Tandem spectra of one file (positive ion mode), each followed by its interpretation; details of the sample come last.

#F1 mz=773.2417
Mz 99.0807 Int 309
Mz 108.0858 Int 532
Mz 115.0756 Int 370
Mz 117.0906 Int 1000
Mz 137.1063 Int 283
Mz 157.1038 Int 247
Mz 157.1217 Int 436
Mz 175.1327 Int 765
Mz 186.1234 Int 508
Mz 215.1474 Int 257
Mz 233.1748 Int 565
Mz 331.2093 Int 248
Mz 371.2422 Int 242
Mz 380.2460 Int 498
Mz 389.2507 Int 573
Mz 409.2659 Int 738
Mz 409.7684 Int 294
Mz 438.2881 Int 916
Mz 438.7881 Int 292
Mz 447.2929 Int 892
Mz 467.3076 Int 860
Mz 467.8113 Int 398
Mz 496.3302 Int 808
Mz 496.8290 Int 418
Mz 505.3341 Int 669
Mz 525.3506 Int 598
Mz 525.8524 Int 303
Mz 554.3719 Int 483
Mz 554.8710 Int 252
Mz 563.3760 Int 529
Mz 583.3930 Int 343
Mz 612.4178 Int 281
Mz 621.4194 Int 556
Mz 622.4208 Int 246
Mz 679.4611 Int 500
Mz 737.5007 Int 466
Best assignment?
Small ions: 115.0756 C6H11O2+, 99.0807 C6H11O+. Formula: undetermined. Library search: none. Eluted at 11.0 min.

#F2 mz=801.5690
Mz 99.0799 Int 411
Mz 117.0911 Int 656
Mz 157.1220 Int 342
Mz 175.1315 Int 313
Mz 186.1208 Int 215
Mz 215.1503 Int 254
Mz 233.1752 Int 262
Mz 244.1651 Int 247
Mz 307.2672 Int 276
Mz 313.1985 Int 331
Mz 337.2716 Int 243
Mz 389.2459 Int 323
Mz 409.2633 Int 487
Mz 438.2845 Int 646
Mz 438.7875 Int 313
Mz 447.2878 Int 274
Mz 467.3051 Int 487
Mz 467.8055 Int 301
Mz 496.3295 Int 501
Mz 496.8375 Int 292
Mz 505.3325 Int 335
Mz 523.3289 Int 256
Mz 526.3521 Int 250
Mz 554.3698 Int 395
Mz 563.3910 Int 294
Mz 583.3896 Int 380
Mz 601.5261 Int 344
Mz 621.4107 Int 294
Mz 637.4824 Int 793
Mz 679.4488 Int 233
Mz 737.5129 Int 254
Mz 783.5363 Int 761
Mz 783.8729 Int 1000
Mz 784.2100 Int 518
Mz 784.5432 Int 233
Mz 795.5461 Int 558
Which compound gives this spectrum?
Neutral losses: NH3 to 784.5432. Small ions: 117.0911 C6H13O2+. Formula: undetermined. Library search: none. Eluted at 11.2 min.

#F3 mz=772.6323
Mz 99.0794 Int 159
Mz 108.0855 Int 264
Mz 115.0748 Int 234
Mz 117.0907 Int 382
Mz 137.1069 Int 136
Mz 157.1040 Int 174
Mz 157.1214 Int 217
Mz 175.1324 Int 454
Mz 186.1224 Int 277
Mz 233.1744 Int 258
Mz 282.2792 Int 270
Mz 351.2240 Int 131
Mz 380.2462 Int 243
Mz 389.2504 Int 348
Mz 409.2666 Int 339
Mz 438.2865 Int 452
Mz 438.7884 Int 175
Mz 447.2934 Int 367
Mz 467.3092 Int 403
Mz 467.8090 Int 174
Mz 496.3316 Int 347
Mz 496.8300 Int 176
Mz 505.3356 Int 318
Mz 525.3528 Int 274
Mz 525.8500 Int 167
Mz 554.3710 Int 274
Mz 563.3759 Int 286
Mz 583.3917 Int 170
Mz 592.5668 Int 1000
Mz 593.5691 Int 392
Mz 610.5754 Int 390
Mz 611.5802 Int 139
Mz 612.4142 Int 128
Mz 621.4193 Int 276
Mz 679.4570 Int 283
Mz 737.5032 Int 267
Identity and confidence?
Probably HexCer 38:1;O3, C44H85NO9, as [M+H]+. Eluted at 11.2 min.

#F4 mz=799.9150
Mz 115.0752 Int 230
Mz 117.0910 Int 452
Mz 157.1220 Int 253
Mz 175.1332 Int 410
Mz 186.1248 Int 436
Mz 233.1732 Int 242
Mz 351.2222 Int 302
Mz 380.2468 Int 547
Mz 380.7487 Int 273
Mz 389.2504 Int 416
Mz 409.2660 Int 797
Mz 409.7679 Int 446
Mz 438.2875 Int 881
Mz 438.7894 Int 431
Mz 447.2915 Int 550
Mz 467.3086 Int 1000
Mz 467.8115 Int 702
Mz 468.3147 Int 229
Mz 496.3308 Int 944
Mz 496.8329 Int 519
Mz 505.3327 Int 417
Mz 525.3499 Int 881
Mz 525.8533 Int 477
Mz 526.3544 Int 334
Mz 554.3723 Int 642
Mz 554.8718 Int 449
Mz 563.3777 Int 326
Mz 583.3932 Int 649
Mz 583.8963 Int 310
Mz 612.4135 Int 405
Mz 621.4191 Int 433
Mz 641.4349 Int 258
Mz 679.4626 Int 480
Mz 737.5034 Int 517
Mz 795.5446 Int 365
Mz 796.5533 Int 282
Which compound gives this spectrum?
Small ions: 117.0910 C6H13O2+, 115.0752 C6H11O2+. Formula: undetermined. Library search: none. Eluted at 11.4 min.

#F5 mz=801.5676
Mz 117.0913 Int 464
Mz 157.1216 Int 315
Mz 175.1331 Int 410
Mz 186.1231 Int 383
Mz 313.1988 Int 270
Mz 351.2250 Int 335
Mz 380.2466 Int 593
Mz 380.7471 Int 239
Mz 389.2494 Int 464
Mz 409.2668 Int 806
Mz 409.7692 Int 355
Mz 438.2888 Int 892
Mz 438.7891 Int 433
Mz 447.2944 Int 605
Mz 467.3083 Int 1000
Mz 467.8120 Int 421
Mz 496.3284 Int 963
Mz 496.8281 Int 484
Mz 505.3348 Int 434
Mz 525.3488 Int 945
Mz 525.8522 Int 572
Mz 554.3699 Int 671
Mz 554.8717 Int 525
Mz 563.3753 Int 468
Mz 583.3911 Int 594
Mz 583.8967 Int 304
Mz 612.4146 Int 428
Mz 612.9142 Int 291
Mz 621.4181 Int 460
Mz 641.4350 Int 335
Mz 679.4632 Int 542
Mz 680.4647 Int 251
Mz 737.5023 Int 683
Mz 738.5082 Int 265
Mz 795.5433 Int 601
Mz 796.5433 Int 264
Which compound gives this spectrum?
Small ions: 117.0913 C6H13O2+. Formula: undetermined. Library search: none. Eluted at 11.5 min.

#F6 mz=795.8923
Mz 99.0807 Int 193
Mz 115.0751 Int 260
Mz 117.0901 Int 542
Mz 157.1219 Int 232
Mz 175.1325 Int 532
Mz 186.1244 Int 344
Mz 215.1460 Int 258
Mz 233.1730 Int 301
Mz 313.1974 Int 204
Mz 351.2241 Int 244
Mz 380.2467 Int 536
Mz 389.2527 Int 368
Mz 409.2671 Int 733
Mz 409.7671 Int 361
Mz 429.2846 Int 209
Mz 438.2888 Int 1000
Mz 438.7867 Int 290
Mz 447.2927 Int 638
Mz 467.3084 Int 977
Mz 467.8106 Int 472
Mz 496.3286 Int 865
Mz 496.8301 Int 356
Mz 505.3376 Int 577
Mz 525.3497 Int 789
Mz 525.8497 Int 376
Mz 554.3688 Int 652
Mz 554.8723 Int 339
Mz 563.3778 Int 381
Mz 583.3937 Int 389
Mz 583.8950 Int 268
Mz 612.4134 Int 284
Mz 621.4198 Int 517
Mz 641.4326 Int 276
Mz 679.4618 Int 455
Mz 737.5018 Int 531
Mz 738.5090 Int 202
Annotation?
Small ions: 115.0751 C6H11O2+, 99.0807 C6H11O+. Formula: undetermined. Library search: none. Eluted at 11.5 min.

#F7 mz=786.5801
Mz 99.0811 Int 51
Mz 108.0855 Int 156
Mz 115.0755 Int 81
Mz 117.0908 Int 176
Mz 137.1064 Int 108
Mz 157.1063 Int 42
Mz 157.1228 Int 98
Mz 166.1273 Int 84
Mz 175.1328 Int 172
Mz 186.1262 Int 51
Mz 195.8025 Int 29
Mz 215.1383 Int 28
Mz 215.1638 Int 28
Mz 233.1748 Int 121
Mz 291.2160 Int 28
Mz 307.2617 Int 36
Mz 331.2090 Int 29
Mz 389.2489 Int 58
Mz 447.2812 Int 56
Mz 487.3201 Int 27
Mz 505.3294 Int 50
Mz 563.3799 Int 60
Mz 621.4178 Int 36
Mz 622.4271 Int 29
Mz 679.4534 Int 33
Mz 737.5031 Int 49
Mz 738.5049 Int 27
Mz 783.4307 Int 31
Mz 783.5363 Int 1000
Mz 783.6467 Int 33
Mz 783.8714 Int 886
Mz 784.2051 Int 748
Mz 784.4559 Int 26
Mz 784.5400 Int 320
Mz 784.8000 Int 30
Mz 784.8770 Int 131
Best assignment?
Small ions: 157.1228 C9H17O2+, 137.1064 C8H13N2+, 117.0908 C6H13O2+, 115.0755 C6H11O2+. Formula: undetermined. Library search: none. Eluted at 11.5 min.

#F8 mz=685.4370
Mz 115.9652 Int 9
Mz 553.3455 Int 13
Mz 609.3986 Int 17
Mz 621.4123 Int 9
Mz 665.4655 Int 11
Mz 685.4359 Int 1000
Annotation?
Ion formula probably C42H63NaO4P+. Another ion of the same compound would help confirm this. Eluted at 11.8 min.

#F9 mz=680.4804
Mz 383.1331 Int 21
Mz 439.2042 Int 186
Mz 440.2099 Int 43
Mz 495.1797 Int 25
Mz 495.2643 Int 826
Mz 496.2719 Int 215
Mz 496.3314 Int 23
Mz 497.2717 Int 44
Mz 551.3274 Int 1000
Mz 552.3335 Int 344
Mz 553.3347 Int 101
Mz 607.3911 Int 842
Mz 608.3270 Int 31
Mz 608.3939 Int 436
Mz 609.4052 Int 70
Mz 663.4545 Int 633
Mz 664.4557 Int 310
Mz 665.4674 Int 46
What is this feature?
[M+NH4]+ of C42H63O4P, probably Tris(2,4-di-tert-butylphenyl)phosphate, CC(C)(C)c1ccc(OP(=O)(Oc2ccc(C(C)(C)C)cc2C(C)(C)C)Oc2ccc(C(C)(C)C)cc2C(C)(C)C)c(C(C)(C)C)c1. Class: Organic phosphoric acids and derivatives. Eluted at 11.8 min.
Fragment ions: m/z 439.2042 C26H32O4P+; m/z 495.2643 C30H40O4P+; m/z 496.2719 C30H41O4P+•; m/z 551.3274 C34H48O4P+; m/z 607.3911 C38H56O4P+; m/z 609.4052 C38H58O4P+; m/z 663.4545 C42H64O4P+
Structure candidates for C42H63O4P [M+NH4]+, most likely first: 80% Tris(2,4-di-tert-butylphenyl)phosphate, CC(C)(C)c1ccc(OP(=O)(Oc2ccc(C(C)(C)C)cc2C(C)(C)C)Oc2ccc(C(C)(C)C)cc2C(C)(C)C)c(C(C)(C)C)c1; 20% none of these

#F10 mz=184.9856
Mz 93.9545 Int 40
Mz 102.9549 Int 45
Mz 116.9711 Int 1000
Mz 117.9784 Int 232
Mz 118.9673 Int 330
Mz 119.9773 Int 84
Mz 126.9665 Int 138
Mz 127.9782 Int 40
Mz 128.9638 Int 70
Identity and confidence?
Reads as inorganic or metal-containing ion. Eluted at 11.9 min.

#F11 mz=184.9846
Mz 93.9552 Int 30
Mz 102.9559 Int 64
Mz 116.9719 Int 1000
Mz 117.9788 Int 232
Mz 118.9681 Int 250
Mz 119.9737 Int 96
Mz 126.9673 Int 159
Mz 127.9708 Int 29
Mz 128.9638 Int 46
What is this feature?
Reads as inorganic or metal-containing ion. Eluted at 11.9 min.

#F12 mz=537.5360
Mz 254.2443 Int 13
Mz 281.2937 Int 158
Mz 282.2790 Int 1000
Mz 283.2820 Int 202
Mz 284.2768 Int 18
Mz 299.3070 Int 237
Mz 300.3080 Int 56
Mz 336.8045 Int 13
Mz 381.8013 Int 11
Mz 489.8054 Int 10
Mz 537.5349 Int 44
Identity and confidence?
Tentatively N-[2-(hexadecanoylamino)ethyl]hexadecanamide, CCCCCCCCCCCCCCCC(=O)NCCNC(=O)CCCCCCCCCCCCCCC or a related isomer (C34H68N2O2, [M+H]+). Class: Fatty Acyls. A better scan would help confirm this. Eluted at 11.9 min.
Fragment ions: m/z 281.2937 C18H37N2+; m/z 282.2790 C18H36NO+; m/z 537.5349 C34H69N2O2+ (precursor)
Structure candidates for C34H68N2O2 [M+H]+, most likely first: 67% N-[2-(hexadecanoylamino)ethyl]hexadecanamide, CCCCCCCCCCCCCCCC(=O)NCCNC(=O)CCCCCCCCCCCCCCC; 33% none of these

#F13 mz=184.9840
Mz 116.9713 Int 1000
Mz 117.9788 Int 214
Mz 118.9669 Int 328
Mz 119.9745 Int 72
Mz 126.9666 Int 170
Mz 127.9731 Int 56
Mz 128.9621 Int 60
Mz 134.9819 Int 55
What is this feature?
Reads as inorganic or metal-containing ion. Eluted at 12.0 min.

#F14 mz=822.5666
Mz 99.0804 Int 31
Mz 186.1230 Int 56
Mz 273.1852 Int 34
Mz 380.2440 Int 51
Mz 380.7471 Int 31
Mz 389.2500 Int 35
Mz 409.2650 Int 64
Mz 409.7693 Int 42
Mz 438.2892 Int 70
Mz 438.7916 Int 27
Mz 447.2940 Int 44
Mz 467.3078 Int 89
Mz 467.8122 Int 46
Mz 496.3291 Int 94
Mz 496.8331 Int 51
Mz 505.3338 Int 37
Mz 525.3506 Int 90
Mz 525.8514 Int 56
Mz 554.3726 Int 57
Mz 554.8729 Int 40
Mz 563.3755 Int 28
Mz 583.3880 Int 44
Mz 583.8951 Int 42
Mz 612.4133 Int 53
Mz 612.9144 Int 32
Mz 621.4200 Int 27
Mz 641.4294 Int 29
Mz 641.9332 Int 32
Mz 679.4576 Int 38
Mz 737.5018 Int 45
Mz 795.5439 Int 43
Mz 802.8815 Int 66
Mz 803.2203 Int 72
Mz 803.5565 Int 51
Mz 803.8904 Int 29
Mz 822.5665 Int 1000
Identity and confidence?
Small ions: 99.0804 C6H11O+. Formula: undetermined. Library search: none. Eluted at 12.0 min.

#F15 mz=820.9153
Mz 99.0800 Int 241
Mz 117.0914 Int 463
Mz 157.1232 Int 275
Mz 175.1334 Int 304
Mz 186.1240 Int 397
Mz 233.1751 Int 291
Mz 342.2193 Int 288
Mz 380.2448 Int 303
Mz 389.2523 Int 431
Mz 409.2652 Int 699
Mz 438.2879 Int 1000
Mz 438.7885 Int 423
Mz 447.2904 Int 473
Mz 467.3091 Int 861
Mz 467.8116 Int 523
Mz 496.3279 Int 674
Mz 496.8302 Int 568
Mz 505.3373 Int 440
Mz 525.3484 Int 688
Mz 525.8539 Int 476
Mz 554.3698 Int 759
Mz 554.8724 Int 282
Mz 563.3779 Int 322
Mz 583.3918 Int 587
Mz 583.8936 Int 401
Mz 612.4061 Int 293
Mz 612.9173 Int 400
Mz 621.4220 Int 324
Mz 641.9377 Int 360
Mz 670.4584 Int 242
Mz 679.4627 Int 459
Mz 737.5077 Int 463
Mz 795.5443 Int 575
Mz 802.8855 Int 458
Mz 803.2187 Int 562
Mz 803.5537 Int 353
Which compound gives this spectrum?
Small ions: 117.0914 C6H13O2+. Formula: undetermined. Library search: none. Eluted at 12.0 min.

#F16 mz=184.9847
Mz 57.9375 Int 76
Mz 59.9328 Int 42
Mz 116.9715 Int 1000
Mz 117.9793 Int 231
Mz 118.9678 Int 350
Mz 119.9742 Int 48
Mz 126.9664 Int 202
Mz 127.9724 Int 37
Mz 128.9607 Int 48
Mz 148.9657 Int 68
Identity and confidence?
Reads as inorganic or metal-containing ion. Eluted at 12.1 min.

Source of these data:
Source given for the study: food metagenome
MS platform: maXis
Study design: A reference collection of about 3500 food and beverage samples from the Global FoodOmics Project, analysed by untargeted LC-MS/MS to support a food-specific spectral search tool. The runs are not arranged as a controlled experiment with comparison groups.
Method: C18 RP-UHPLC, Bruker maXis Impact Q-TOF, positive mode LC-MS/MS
Extract: ethanol
Material: food and beverage
Title: Global Foodomics dataset 3500
